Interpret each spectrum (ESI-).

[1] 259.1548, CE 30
- minor [0-8%]: 57.0346 73.0294 99.0450 [C5H7O2-] 111.0817 112.9855 122.0328 127.0399 143.0712 [C7H11O3-] 161.0457 199.0977
- moderate [8-33%]: 59.0138 [C2H3O2-] 87.0086 [C3H3O3-] 259.1551 [precursor]
- major [33-100%]: 121.0294 [C7H5O2-]
What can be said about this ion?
Tentative composition C13H23O5-. (p = 0.88) The spectrum may be mixed. RT 21.6 min.

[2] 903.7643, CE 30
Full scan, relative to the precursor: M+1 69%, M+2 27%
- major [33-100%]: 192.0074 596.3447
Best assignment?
Tentative composition C56H103O8-. A better scan would help confirm this. (p = 0.83). RT 21.1 min.

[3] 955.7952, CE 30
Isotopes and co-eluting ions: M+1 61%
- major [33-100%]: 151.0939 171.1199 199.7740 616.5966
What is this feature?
Tentative composition C60H107O8-. A better scan would help confirm this. Much of the strong signal is not assigned to this ion. RT 21.1 min.

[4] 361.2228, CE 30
- moderate [8-33%]: 55.7296 78.0707 151.4269 173.3882
- major [33-100%]: 59.0138 [C2H3O2-]
What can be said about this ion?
Tentative composition C18H33O7-. A better scan would help confirm this. (p = 0.90) The spectrum may be mixed. RT 20.4 min.

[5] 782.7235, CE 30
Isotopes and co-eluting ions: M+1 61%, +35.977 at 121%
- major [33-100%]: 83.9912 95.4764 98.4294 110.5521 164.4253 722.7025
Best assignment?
The ion is C48H96NO6-. A better scan would help confirm this. Much of the strong signal is not assigned to this ion. RT 20.4 min.

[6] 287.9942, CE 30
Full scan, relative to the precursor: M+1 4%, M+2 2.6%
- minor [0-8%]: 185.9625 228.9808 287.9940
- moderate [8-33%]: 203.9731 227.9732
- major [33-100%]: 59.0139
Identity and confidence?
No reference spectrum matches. Candidate ion formulas, none certain: C8H8N3O5P2- (score 0.57, explains 100%). Top candidate: [M-H]- of C8H9N3O5P2. If C8H8N3O5P2-: main product ions: 227.9732 C6H4N3O3P2-, 203.9731 C4H4N3O3P2-, 59.0139 C2H3O2-. Mass differences fit C2H4O2 to 227.9732. RT 20.7 min.

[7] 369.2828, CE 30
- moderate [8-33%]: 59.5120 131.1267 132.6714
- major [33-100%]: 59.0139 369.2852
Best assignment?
Tentative composition C22H41O2S-. May be an in-source fragment. The spectrum may be mixed. RT 20.3 min.

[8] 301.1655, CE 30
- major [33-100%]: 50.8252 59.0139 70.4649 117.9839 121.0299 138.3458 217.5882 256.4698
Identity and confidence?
The ion is C15H25O6-. Much of the strong signal is not assigned to this ion. The spectrum may be mixed. RT 21.2 min.

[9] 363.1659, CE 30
- major [33-100%]: 59.0139 [C2H3O2-] 320.3009
What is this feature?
The ion is C16H27O9-. This ion alone may not settle the call. (p = 0.94) The spectrum may be mixed. RT 20.3 min.

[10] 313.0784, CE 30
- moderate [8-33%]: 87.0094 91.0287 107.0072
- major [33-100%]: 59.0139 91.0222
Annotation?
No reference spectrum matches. Candidate ion formulas, none certain: C11H21O6S2- (score 0.14, explains 58%). The spectrum may be mixed. RT 20.3 min.

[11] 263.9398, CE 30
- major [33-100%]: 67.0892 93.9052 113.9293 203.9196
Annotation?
Likely inorganic or metal-containing ion. (p = 0.65) The spectrum may be mixed. RT 20.5 min.

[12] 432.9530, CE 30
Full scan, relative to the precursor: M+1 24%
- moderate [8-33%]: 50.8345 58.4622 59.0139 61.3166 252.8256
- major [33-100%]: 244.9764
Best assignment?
Likely inorganic or metal-containing ion. A better scan would help confirm this. (p = 0.78). RT 21.7 min.

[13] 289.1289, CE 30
- minor [0-8%]: 61.0182 103.8827 121.0292 187.1732 204.9743 229.9826 289.1312 [precursor]
- moderate [8-33%]: 60.0172 228.9744
- major [33-100%]: 59.0138 [C2H3O2-]
Best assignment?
Tentative composition C13H21O7-. This ion alone may not settle the call. (p = 0.84) The spectrum may be mixed. RT 20.6 min.

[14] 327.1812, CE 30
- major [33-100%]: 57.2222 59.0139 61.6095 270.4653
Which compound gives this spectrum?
Tentative composition C17H27O6-. A better scan would help confirm this. The spectrum may be mixed. RT 20.3 min.

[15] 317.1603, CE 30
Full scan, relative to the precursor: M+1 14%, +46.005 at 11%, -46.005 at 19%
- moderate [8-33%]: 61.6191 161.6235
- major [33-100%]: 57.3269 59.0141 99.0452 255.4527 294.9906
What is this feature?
The ion is C15H25O7-. Much of the strong signal is not assigned to this ion. RT 20.9 min.

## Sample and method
Organism or sample type: Caenorhabditis elegans
Mass spectrometer: Thermo Orbitrap ID-X Tribrid
Study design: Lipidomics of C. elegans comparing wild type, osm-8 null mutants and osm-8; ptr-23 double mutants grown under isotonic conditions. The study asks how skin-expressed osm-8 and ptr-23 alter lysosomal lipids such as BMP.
This injection: medium: NGM plates with OP50, 51 mM NaCl; material: whole worms (day 1 adults); time: day 1 adult; method: negative mode lipidomics, C18; genotype: wild type
Title: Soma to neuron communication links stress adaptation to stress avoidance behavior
